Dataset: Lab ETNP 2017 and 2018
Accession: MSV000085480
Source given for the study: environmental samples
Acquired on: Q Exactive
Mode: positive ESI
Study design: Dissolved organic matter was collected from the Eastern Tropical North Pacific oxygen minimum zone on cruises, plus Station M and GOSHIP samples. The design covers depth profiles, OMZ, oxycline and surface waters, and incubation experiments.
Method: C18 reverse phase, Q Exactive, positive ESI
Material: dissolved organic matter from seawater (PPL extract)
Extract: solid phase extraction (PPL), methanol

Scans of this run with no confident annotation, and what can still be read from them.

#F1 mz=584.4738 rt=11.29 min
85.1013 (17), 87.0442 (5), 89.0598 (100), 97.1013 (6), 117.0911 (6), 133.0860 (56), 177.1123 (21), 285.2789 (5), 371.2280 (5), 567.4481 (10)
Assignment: Tentatively CCCCCCCCCCCCCCOCCOCCOCCOCCOCCOCCOCCOCCO or a related isomer (C30H62O9, [M+NH4]+). Likely class: Organooxygen compounds. Confidence 0.65.
Ranked candidates for C30H62O9 [M+NH4]+: 65% CCCCCCCCCCCCCCOCCOCCOCCOCCOCCOCCOCCOCCO; 35% none of these
Assigned peaks: 567.4481: C30H63O9+ loss of NH3; 371.2280: C16H35O9+; 285.2789: C18H37O2+; 177.1123: C8H17O4+; 133.0860: C6H13O3+; 117.0911: C6H13O2+; 97.1013: C7H13+; 89.0598: C4H9O2+; 87.0442: C4H7O2+; 85.1013: C6H13+

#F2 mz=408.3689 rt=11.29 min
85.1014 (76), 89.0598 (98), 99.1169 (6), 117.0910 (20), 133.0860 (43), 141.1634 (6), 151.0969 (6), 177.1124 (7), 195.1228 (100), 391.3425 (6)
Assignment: Tentatively 2-[2-[2-(2-tetradecoxyethoxy)ethoxy]ethoxy]ethanol, CCCCCCCCCCCCCCOCCOCCOCCOCCO or a related isomer (C22H46O5, [M+NH4]+). Likely class: Organooxygen compounds. Confidence 0.51.
Ranked candidates for C22H46O5 [M+NH4]+: 25% CCCCCCCCCCOCC(C)OCC(C)OCC(C)OCC(C)O; 14% 2-[2-[2-(2-tetradecoxyethoxy)ethoxy]ethoxy]ethanol, CCCCCCCCCCCCCCOCCOCCOCCOCCO; 10% 1-[2-[2-[2-(2-butoxyethoxy)ethoxy]ethoxy]ethoxy]decane, CCCCCCCCCCOCCOCCOCCOCCOCCCC; 51% none of these
Assigned peaks: 391.3425: C22H47O5+ loss of NH3; 195.1228: C8H19O5+; 151.0969: C6H15O4+; 141.1634: C10H21+; 117.0910: C6H13O2+; 99.1169: C7H15+; 85.1014: C6H13+

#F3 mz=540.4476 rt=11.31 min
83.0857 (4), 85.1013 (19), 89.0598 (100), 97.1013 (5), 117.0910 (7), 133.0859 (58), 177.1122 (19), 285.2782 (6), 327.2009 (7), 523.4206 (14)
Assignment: Tentatively CCCCCCCCCCCCCCOCCOCCOCCOCCOCCOCCOCCO or a related isomer (C28H58O8, [M+NH4]+). Likely class: Organooxygen compounds. Confidence 0.53.
Ranked candidates for C28H58O8 [M+NH4]+: 53% CCCCCCCCCCCCCCOCCOCCOCCOCCOCCOCCOCCO; 47% none of these
Assigned peaks: 523.4206: C28H59O8+ loss of NH3; 327.2009: C14H31O8+; 285.2782: C18H37O2+; 117.0910: C6H13O2+; 97.1013: C7H13+; 85.1013: C6H13+; 83.0857: C6H11+

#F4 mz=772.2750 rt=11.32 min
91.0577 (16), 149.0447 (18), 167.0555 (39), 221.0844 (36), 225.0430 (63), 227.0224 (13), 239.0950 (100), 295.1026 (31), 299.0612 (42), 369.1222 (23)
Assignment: Likely siloxane background ion. Confidence 0.95.

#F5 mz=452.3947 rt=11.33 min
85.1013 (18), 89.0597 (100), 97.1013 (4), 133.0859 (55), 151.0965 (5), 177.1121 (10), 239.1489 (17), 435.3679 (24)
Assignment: Tentatively CCCCCCCCCCCCCCOCCOCCOCCOCCOCCO or a related isomer (C24H50O6, [M+NH4]+). Likely class: Organooxygen compounds. Confidence 0.54.
Ranked candidates for C24H50O6 [M+NH4]+: 54% CCCCCCCCCCCCCCOCCOCCOCCOCCOCCO; 46% none of these
Assigned peaks: 435.3679: C24H51O6+ loss of NH3; 239.1489: C10H23O6+; 151.0965: C6H15O4+; 97.1013: C7H13+; 85.1013: C6H13+

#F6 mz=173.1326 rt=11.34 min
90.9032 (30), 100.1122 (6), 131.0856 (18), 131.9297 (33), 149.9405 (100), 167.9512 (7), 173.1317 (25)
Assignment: Composition C13H17+; not identified further. A better scan would help confirm this. Some main peaks are unassigned, so the spectrum may be mixed.

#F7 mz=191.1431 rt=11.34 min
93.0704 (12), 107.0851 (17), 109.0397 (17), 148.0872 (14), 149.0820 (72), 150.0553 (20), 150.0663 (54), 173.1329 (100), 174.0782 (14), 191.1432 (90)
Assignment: Composition C13H19O+; not identified further. A better scan would help confirm this.

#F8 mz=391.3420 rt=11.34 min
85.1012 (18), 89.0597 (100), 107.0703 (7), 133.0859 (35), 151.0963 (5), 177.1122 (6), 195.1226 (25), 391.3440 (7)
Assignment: [M+H]+ of C22H46O5; probably 2-[2-[2-(2-tetradecoxyethoxy)ethoxy]ethoxy]ethanol, CCCCCCCCCCCCCCOCCOCCOCCOCCO or a near isomer. Likely class: Organooxygen compounds. Confidence 0.72.
Ranked candidates for C22H46O5 [M+H]+: 72% 2-[2-[2-(2-tetradecoxyethoxy)ethoxy]ethoxy]ethanol, CCCCCCCCCCCCCCOCCOCCOCCOCCO; 28% none of these
Assigned peaks: 391.3440: precursor; 195.1226: C8H19O5+; 151.0963: C6H15O4+; 107.0703: C4H11O3+; 85.1012: C6H13+

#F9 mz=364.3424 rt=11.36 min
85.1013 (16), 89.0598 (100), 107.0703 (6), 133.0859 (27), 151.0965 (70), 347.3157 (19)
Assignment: Tentatively 2-[2-(2-tetradecoxyethoxy)ethoxy]ethanol, CCCCCCCCCCCCCCOCCOCCOCCO or a related isomer (C20H42O4, [M+NH4]+). Likely class: Organooxygen compounds. Confidence 0.61.
Ranked candidates for C20H42O4 [M+NH4]+: 61% 2-[2-(2-tetradecoxyethoxy)ethoxy]ethanol, CCCCCCCCCCCCCCOCCOCCOCCO; 39% none of these
Assigned peaks: 347.3157: C20H43O4+ loss of NH3; 151.0965: C6H15O4+; 107.0703: C4H11O3+; 85.1013: C6H13+

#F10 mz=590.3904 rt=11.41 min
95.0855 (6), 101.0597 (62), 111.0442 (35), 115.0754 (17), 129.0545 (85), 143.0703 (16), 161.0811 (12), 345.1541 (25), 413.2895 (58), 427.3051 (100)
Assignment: Best ion formula, uncertain: C30H56NO10+.
Assigned peaks: 427.3051: C24H43O6+; 413.2895: C23H41O6+; 345.1541: C16H25O8+; 161.0811: C7H13O4+; 143.0703: C7H11O3+; 129.0545: C6H9O3+; 115.0754: C6H11O2+; 111.0442: C6H7O2+; 101.0597: C5H9O2+; 95.0855: C7H11+

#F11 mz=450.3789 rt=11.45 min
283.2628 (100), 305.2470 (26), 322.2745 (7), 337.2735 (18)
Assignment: Composition C24H52NO6+; not identified further. Some main peaks are unassigned, so the spectrum may be mixed.

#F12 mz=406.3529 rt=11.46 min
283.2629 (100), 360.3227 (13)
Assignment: Likely formula C22H44O5 ([M+NH4]+, ion C22H48NO5+). Some main peaks are unassigned, so the spectrum may be mixed.

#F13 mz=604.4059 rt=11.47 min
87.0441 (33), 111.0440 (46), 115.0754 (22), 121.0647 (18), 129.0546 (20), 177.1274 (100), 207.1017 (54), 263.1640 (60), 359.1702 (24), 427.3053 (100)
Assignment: Best ion formula, uncertain: C32H54N5O6+. This spectrum alone may not be enough to confirm it. Confidence 0.58.
Assigned peaks: 359.1702: C18H23N4O4+; 263.1640: C16H23O3+; 207.1017: C12H15O3+; 177.1274: C12H17O+; 129.0546: C6H9O3+; 121.0647: C8H9O+; 115.0754: C6H11O2+; 111.0440: C6H7O2+; 87.0441: C4H7O2+

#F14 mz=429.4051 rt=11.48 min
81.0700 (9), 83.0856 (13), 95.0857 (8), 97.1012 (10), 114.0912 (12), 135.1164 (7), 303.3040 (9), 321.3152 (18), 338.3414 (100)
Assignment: Best ion formula, uncertain: C25H53N2O3+. Confidence 0.78.
Assigned peaks: 338.3414: C22H44NO+ loss of C3H9NO2; 321.3152: C22H41O+; 303.3040: C22H39+; 135.1164: C10H15+; 114.0912: C6H12NO+; 97.1012: C7H13+; 95.0857: C7H11+; 83.0856: C6H11+; 81.0700: C6H9+

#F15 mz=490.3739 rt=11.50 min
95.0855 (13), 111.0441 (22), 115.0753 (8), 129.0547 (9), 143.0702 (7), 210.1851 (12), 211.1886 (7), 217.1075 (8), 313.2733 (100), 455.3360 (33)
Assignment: Tentatively CCCCCCCCCCCC(=O)OC(CO)COC(=O)CCCCCCCC(=O)OCC or a related isomer (C26H48O7, [M+NH4]+). Likely class: Glycerolipids. Confidence 0.53.
Assigned peaks: 455.3360: C26H47O6+ loss of H2O + NH3; 313.2733: C19H37O3+; 217.1075: C10H17O5+; 210.1851: C13H24NO+; 143.0702: C7H11O3+; 129.0547: C6H9O3+; 115.0753: C6H11O2+; 111.0441: C6H7O2+; 95.0855: C7H11+
